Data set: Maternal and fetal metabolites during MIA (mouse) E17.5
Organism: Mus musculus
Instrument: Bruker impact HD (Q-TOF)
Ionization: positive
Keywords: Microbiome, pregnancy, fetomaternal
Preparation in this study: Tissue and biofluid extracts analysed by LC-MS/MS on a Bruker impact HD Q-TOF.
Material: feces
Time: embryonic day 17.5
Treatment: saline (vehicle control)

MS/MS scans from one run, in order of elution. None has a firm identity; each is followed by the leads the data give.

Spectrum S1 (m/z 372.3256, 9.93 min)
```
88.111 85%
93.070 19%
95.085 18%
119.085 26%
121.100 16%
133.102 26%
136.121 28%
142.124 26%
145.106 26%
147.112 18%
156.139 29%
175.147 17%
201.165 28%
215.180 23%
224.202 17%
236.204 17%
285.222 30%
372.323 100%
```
Tentative composition C25H42NO+.

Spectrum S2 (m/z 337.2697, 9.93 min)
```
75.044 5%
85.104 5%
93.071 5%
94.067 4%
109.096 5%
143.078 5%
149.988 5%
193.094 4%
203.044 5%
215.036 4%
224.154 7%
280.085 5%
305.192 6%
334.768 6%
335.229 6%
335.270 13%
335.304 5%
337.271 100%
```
Tentative composition C19H38NaO3+. This ion alone may not settle the call.

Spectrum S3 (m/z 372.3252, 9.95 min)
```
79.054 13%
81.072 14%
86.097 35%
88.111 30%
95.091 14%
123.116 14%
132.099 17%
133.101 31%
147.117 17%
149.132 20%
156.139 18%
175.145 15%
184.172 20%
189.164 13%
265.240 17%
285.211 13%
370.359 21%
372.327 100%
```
Tentative composition C25H42NO+. A better scan would help confirm this.
